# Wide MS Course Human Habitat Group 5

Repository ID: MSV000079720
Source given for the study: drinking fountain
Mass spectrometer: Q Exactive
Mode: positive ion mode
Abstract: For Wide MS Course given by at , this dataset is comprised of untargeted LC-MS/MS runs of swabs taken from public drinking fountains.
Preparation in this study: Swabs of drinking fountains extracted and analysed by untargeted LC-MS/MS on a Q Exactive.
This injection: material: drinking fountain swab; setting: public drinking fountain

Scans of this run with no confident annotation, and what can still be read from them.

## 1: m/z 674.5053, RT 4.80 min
- 89.0602,17.0% = C4H9O2+
- 97.1016,9.6% = C7H13+
- 115.0756,16.0% = C6H11O2+
- 117.0912,100.0% = C6H13O2+
- 125.0962,15.8% = C8H13O+
- 133.0860,11.4% = C6H13O3+
- 175.1328,41.4% = C9H19O3+
- 189.1147,12.8% = C12H15NO+•
- 227.1273,30.6% = C12H19O4+
- 233.1743,13.3% = C12H25O4+
Interpretation: Tentatively PPG (11), CC(O)COC(C)COC(C)COC(C)COC(C)COC(C)COC(C)COC(C)COC(C)COC(C)COC(C)CO (C33H68O12, [M+NH4]+). Class: Organooxygen compounds. A better scan would help confirm this. Estimated probability 0.65.
Candidates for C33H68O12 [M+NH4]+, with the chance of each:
  PPG (11), CC(O)COC(C)COC(C)COC(C)COC(C)COC(C)COC(C)COC(C)COC(C)COC(C)COC(C)CO (0.65)
  other (0.35)

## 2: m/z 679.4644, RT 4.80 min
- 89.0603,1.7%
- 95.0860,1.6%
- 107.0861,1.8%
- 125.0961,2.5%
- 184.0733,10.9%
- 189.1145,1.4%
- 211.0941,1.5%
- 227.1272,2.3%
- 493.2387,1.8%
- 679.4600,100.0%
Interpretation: Fragments with one fitting formula: 125.0961 C8H13O+, 107.0861 C8H11+, 95.0860 C7H11+, 89.0603 C4H9O2+.

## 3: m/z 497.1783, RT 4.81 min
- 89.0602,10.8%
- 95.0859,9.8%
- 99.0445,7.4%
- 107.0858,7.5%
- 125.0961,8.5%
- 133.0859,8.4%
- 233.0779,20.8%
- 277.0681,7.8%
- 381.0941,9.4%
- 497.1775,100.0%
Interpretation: Fragments with one fitting formula: 133.0859 C6H13O3+, 125.0961 C8H13O+, 107.0858 C8H11+, 99.0445 C5H7O2+, 95.0859 C7H11+, 89.0602 C4H9O2+.

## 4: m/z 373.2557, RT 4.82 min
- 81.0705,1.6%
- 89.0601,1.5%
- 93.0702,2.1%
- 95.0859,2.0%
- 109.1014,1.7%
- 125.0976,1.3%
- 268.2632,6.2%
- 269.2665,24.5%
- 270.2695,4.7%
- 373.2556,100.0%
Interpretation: The ion is C18H38NaO6+. Another ion of the same compound would help confirm this.

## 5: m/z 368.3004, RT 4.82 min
- 89.0602,100.0% = C4H9O2+
- 97.1016,10.2% = C7H13+
- 125.0961,15.1% = C8H13O+
- 133.0859,51.3% = C6H13O3+
- 177.1121,10.1% = C8H17O4+
- 189.1122,12.0% = C9H17O4+
- 201.1850,8.4% = C12H25O2+
- 239.1486,19.9% = C10H23O6+
- 351.2740,38.3% = C18H39O6+ (NH3 lost)
- 352.2777,9.4%
Interpretation: Tentatively 3,6,9,12,15-Pentaoxatricosan-1-ol, CCCCCCCCOCCOCCOCCOCCOCCO or a related isomer (C18H38O6, [M+NH4]+). Estimated probability 0.50.
Candidates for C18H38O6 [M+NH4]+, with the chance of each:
  3,6,9,12,15-Pentaoxatricosan-1-ol, CCCCCCCCOCCOCCOCCOCCOCCO (0.36)
  other (0.64)

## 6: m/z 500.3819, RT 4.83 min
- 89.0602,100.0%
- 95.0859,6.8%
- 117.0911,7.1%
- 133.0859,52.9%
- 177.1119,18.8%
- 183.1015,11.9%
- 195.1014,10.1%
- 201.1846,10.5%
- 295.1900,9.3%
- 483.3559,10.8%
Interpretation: Precursor loses NH3 to 483.3559. Fragments with one fitting formula: 133.0859 C6H13O3+, 117.0911 C6H13O2+, 95.0859 C7H11+, 89.0602 C4H9O2+.

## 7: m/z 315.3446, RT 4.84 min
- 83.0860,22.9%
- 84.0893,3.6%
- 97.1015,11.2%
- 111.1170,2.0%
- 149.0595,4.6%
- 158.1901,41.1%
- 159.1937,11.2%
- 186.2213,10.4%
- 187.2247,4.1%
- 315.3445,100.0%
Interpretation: The ion is C20H44NO+. The selected precursor is its M+1 isotope peak. Estimated probability 0.92.

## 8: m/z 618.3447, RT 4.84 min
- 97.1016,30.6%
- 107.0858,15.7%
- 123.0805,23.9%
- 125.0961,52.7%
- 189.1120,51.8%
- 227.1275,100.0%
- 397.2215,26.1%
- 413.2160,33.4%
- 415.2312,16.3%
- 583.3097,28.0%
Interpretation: Precursor loses H2O + NH3 to 583.3097. Fragments with one fitting formula: 125.0961 C8H13O+, 123.0805 C8H11O+, 107.0858 C8H11+, 97.1016 C7H13+.

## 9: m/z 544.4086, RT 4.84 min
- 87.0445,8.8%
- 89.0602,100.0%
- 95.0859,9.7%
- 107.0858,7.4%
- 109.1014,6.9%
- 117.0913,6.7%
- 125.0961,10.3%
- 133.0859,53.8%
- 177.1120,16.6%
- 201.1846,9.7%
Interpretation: Fragments with one fitting formula: 133.0859 C6H13O3+, 125.0961 C8H13O+, 117.0913 C6H13O2+, 109.1014 C8H13+, 107.0858 C8H11+, 95.0859 C7H11+, 89.0602 C4H9O2+, 87.0445 C4H7O2+.

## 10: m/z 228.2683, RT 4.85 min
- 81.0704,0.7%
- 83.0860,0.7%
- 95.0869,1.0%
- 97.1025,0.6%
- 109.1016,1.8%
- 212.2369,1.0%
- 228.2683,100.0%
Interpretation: Tentative composition C15H34N+.

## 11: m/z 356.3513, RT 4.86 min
- 83.0860,4.0% = C6H11+
- 85.0653,8.9% = C5H9O+
- 95.0859,5.9% = C7H11+
- 97.1015,4.3% = C7H13+
- 107.0858,3.7% = C8H11+
- 109.1014,3.7% = C8H13+
- 125.0961,5.8% = C8H13O+
- 153.1272,3.8% = C10H17O+
- 186.2214,4.5% = C12H28N+
- 356.3518,100.0% = C22H46NO2+ precursor
Interpretation: Tentative composition C22H46NO2+. Estimated probability 0.80.

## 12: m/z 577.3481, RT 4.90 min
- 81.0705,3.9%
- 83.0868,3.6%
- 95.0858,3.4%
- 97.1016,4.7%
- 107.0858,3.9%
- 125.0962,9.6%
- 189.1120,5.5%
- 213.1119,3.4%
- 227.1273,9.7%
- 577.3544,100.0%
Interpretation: Tentative formulas, best first: C31H49N2O8+ (83% of fragment height). Fragments with one fitting formula: 125.0962 C8H13O+, 107.0858 C8H11+, 97.1016 C7H13+, 95.0858 C7H11+, 81.0705 C6H9+.

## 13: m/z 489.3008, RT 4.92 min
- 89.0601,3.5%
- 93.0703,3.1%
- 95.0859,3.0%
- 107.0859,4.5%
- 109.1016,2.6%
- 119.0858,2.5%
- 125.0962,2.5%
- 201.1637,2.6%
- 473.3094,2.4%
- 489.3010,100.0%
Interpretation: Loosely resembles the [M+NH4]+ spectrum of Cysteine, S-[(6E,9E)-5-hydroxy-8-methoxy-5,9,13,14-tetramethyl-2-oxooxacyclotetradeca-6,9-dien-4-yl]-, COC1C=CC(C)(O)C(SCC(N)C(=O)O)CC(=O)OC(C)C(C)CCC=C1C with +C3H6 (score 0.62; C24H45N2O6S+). Fragments with one fitting formula: 125.0962 C8H13O+, 119.0858 C9H11+, 109.1016 C8H13+, 107.0859 C8H11+, 95.0859 C7H11+, 93.0703 C7H9+, 89.0601 C4H9O2+.

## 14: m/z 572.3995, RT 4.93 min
- 89.0602,18.9% = C4H9O2+
- 95.0859,11.3% = C7H11+
- 97.1016,10.6% = C7H13+
- 125.0962,17.6% = C8H13O+
- 133.0859,13.2% = C6H13O3+
- 185.1535,100.0% = C11H21O2+
- 186.1569,13.2%
- 189.1120,14.7% = C9H17O4+
- 227.1274,22.8% = C12H19O4+
- 385.2216,9.0%
Interpretation: [M+NH4]+ of C27H54O11, probably CCCCCCCCC(=O)OCCOCCOCCOCCOCCOCCOCCOCCOCCO. Estimated probability 0.72.
Candidates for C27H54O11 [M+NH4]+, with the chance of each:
  CCCCCCCCC(=O)OCCOCCOCCOCCOCCOCCOCCOCCOCCO (0.72)
  other (0.28)

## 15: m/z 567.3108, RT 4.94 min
- 89.0601,14.6% = C4H9O2+
- 95.0859,12.4% = C7H11+
- 97.1016,13.7% = C7H13+
- 107.0858,12.3% = C8H11+
- 125.0962,18.9% = C8H13O+
- 153.0909,15.1% = C9H13O2+
- 227.1308,14.7%
- 379.2093,13.2% = C19H32NaO6+
- 464.3573,19.7%
- 567.3126,100.0% = C28H48NaO10+ precursor
Interpretation: Tentative composition C28H48NaO10+. Another ion of the same compound would help confirm this. Estimated probability 0.70.

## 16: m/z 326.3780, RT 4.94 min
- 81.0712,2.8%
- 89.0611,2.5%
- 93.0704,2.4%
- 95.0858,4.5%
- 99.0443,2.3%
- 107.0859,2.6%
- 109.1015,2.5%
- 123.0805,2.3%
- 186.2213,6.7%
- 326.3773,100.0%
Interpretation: The ion is C22H48N+.

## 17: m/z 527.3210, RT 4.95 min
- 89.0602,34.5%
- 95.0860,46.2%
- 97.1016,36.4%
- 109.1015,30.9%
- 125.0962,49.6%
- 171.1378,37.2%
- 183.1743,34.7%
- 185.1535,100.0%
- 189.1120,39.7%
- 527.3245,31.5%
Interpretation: Tentative formulas, best first: C28H47O9+ (96% of fragment height). If C28H47O9+: fragment formulas: 189.1120 C9H17O4+, 185.1535 C11H21O2+, 183.1743 C12H23O+, 171.1378 C10H19O2+, 125.0962 C8H13O+, 109.1015 C8H13+, 97.1016 C7H13+, 95.0860 C7H11+, 89.0602 C4H9O2+.

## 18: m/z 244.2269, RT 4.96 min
- 81.0704,14.4% = C6H9+
- 85.1018,21.4% = C6H13+
- 95.0859,29.5% = C7H11+
- 97.1016,14.9% = C7H13+
- 109.1015,23.5% = C8H13+
- 125.0962,15.6% = C8H13O+
- 226.2161,23.4% = C14H28NO+ (H2O lost)
- 227.2004,80.1% = C14H27O2+ (NH3 lost)
- 228.2042,16.3%
- 244.2268,100.0% = C14H30NO2+ precursor
Interpretation: Tentatively N-lauroylethanolamine, CCCCCCCCCCCC(=O)NCCO or a related isomer (C14H29NO2, [M+H]+). Estimated probability 0.50.
Candidates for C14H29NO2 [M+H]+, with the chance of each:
  N-lauroylethanolamine, CCCCCCCCCCCC(=O)NCCO (0.50)
  N-(3-hydroxypropyl)undecanamide, CCCCCCCCCCC(=O)NCCCO (0.11)
  2-aminoethyl dodecanoate, CCCCCCCCCCCC(=O)OCCN (0.05)
  other (0.34)

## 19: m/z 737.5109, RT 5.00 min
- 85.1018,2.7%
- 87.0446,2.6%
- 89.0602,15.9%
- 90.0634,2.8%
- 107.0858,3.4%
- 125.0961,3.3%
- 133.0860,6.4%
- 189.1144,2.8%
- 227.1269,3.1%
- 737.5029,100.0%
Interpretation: Fragments with one fitting formula: 133.0860 C6H13O3+, 125.0961 C8H13O+, 107.0858 C8H11+, 89.0602 C4H9O2+, 87.0446 C4H7O2+, 85.1018 C6H13+.

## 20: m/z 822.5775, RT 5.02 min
- 85.1017,19.0% = C6H13+
- 87.0446,16.1% = C4H7O2+
- 89.0602,100.0% = C4H9O2+
- 90.0634,4.6%
- 117.0912,11.5% = C6H13O2+
- 133.0859,50.3% = C6H13O3+
- 171.1742,4.1% = C11H23O+
- 177.1120,16.5% = C8H17O4+
- 215.2004,7.3% = C13H27O2+
- 259.2266,4.6% = C15H31O3+
Interpretation: Tentatively CCCCCCCCCOCCOCCOCCOCCOCCOCCOCCOCCOCCOCCOCCOCCOCCOCCOCCO or a related isomer (C39H80O16, [M+NH4]+). Class: Organooxygen compounds. Estimated probability 0.50.
Candidates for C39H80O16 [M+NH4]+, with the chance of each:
  CCCCCCCCCOCCOCCOCCOCCOCCOCCOCCOCCOCCOCCOCCOCCOCCOCCOCCO (0.34)
  CCCCCCC(C)COCCOCCOCCOCCOCCOCCOCCOCCOCCOCCOCCOCCOCCOCCOCCO (in silico) (0.03)
  other (0.63)

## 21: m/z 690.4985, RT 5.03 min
- 85.1017,19.7% = C6H13+
- 87.0446,9.3% = C4H7O2+
- 89.0602,100.0% = C4H9O2+
- 90.0635,4.9%
- 117.0912,9.4% = C6H13O2+
- 133.0859,49.8% = C6H13O3+
- 171.1742,4.4% = C11H23O+
- 177.1120,17.1% = C8H17O4+
- 215.2003,8.2% = C13H27O2+
- 259.2264,5.3% = C15H31O3+
Interpretation: Tentatively CCCCCCCCCOCCOCCOCCOCCOCCOCCOCCOCCOCCOCCOCCOCCO (C33H68O13, [M+NH4]+). Estimated probability 0.52.
Candidates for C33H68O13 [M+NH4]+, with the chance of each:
  CCCCCCCCCOCCOCCOCCOCCOCCOCCOCCOCCOCCOCCOCCOCCO (0.52)
  other (0.48)

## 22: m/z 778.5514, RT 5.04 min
- 85.1017,18.2% = C6H13+
- 87.0446,14.3% = C4H7O2+
- 89.0602,100.0% = C4H9O2+
- 90.0634,4.0%
- 117.0912,10.7% = C6H13O2+
- 131.0702,4.4% = C6H11O3+
- 133.0859,51.0% = C6H13O3+
- 177.1120,16.8% = C8H17O4+
- 215.2004,7.3% = C13H27O2+
- 259.2265,4.5% = C15H31O3+
Interpretation: Tentatively CCCCCCCCCOCCOCCOCCOCCOCCOCCOCCOCCOCCOCCOCCOCCOCCOCCO or a related isomer (C37H76O15, [M+NH4]+). Estimated probability 0.51.
Candidates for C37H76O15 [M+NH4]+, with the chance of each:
  CCCCCCCCCOCCOCCOCCOCCOCCOCCOCCOCCOCCOCCOCCOCCOCCOCCO (0.38)
  other (0.62)

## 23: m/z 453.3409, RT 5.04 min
- 85.1017,22.4% = C6H13+
- 87.0446,3.6%
- 89.0602,100.0% = C4H9O2+
- 90.0634,4.5%
- 117.0912,3.8%
- 133.0859,42.5% = C6H13O3+
- 134.0893,3.2%
- 177.1120,10.8% = C8H17O4+
- 199.1691,4.6% = C12H23O2+
- 215.2004,3.5%
Interpretation: Tentatively CCCCCCCCCOCCOCCOCCOCCOCCOCCOCCO (C23H48O8, [M+H]+). Estimated probability 0.52.
Candidates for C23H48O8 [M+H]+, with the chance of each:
  CCCCCCCCCOCCOCCOCCOCCOCCOCCOCCO (0.52)
  CC(C)CCCCCCOCCOCCOCCOCCOCCOCCOCCO (in silico) (0.03)
  other (0.45)

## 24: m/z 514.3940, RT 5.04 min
- 85.1017,18.7% = C6H13+
- 89.0602,100.0% = C4H9O2+
- 90.0634,4.8%
- 117.0912,5.8% = C6H13O2+
- 133.0859,54.7% = C6H13O3+
- 177.1119,18.5% = C8H17O4+
- 215.2003,10.1% = C13H27O2+
- 259.2264,6.0% = C15H31O3+
- 371.2273,5.5% = C16H35O9+
- 497.3678,12.0% = C25H53O9+ (NH3 lost)
Interpretation: Tentatively CCCCCCCCCOCCOCCOCCOCCOCCOCCOCCOCCO (C25H52O9, [M+NH4]+). Estimated probability 0.65.
Candidates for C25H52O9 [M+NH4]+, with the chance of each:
  CCCCCCCCCOCCOCCOCCOCCOCCOCCOCCOCCO (0.65)
  other (0.35)

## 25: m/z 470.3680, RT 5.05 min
- 85.1017,20.0% = C6H13+
- 89.0602,100.0% = C4H9O2+
- 90.0635,5.5%
- 133.0859,53.4% = C6H13O3+
- 177.1119,15.9% = C8H17O4+
- 215.2003,9.1% = C13H27O2+
- 259.2265,5.8%
- 327.2009,8.7% = C14H31O8+
- 453.3414,14.8% = C23H49O8+ (NH3 lost)
- 454.3451,5.3%
Interpretation: Tentatively CCCCCCCCCOCCOCCOCCOCCOCCOCCOCCO (C23H48O8, [M+NH4]+). Estimated probability 0.62.
Candidates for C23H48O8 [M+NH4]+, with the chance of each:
  CCCCCCCCCOCCOCCOCCOCCOCCOCCOCCO (0.62)
  other (0.38)

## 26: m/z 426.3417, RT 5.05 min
- 85.1017,19.1% = C6H13+
- 89.0602,100.0% = C4H9O2+
- 90.0635,4.8%
- 133.0859,51.2% = C6H13O3+
- 171.1742,3.9%
- 177.1120,15.5% = C8H17O4+
- 215.2003,9.4% = C13H27O2+
- 283.1747,13.8% = C12H27O7+
- 409.3154,21.2% = C21H45O7+ (NH3 lost)
- 410.3190,6.6%
Interpretation: Tentatively CCCCCCCCCOCCOCCOCCOCCOCCOCCO (C21H44O7, [M+NH4]+). Estimated probability 0.66.
Candidates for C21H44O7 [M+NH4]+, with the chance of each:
  CCCCCCCCCOCCOCCOCCOCCOCCOCCO (0.66)
  other (0.34)

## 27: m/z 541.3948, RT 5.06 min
- 85.1017,19.7% = C6H13+
- 87.0445,6.7% = C4H7O2+
- 89.0602,100.0% = C4H9O2+
- 90.0635,4.4%
- 117.0912,6.5% = C6H13O2+
- 133.0860,46.7% = C6H13O3+
- 134.0893,3.5%
- 177.1121,12.2% = C8H17O4+
- 199.1691,13.3% = C12H23O2+
- 215.2002,4.6% = C13H27O2+
Interpretation: Tentative composition C27H57O10+. Another ion of the same compound would help confirm this. Estimated probability 0.87.

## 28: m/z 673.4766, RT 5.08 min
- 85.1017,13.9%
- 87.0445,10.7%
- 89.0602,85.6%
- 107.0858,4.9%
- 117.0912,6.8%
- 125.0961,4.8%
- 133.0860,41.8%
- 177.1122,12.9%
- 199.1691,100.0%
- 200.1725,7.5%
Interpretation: Fragments with one fitting formula: 133.0860 C6H13O3+, 117.0912 C6H13O2+, 89.0602 C4H9O2+, 87.0445 C4H7O2+, 85.1017 C6H13+.

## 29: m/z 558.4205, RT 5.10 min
- 85.1017,18.9% = C6H13+
- 87.0445,5.8% = C4H7O2+
- 89.0602,100.0% = C4H9O2+
- 90.0635,4.9%
- 117.0912,6.9% = C6H13O2+
- 133.0859,52.8% = C6H13O3+
- 177.1119,18.4% = C8H17O4+
- 215.2003,8.9% = C13H27O2+
- 259.2265,5.7% = C15H31O3+
- 541.3942,7.8% = C27H57O10+ (NH3 lost)
Interpretation: Tentatively CCCCCCCCCOCCOCCOCCOCCOCCOCCOCCOCCOCCO (C27H56O10, [M+NH4]+). Estimated probability 0.70.
Candidates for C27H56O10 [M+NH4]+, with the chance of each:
  CCCCCCCCCOCCOCCOCCOCCOCCOCCOCCOCCOCCO (0.70)
  other (0.30)

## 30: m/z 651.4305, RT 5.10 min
- 89.0602,5.8% = C4H9O2+
- 95.0859,1.5% = C7H11+
- 107.0869,1.4%
- 125.0962,1.9% = C8H13O+
- 133.0859,3.6% = C6H13O3+
- 184.0731,3.2% = C9H12O4+•
- 270.3154,1.9%
- 337.1041,10.8%
- 338.1070,2.5%
- 651.4288,100.0% = C31H64NaO12+ precursor
Interpretation: Tentative composition C31H64NaO12+. Class: Organooxygen compounds. Another ion of the same compound would help confirm this. Estimated probability 0.90.

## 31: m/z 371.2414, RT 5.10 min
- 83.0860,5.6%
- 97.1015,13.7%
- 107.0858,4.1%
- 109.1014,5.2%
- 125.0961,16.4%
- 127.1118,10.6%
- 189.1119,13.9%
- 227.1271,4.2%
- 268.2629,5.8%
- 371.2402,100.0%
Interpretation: Tentative formulas, best first: C20H35O6+ (85% of fragment height). Fragments with one fitting formula: 127.1118 C8H15O+, 125.0961 C8H13O+, 109.1014 C8H13+, 107.0858 C8H11+, 97.1015 C7H13+, 83.0860 C6H11+.

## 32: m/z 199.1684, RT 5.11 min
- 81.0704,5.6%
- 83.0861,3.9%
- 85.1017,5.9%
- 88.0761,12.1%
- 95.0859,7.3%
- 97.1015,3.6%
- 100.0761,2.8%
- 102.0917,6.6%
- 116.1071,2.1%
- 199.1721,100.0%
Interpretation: Fragments with one fitting formula: 97.1015 C7H13+, 95.0859 C7H11+, 85.1017 C6H13+, 83.0861 C6H11+, 81.0704 C6H9+.

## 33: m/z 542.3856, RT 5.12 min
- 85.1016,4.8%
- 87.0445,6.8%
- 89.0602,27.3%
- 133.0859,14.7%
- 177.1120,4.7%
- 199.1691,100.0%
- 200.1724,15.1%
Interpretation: Fragments with one fitting formula: 133.0859 C6H13O3+, 89.0602 C4H9O2+, 87.0445 C4H7O2+.

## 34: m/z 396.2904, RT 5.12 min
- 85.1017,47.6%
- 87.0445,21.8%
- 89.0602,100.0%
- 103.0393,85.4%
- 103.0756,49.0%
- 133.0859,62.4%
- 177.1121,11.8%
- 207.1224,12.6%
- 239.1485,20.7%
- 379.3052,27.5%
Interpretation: Fragments with one fitting formula: 133.0859 C6H13O3+, 103.0756 C5H11O2+, 103.0393 C4H7O3+, 89.0602 C4H9O2+, 87.0445 C4H7O2+, 85.1017 C6H13+.
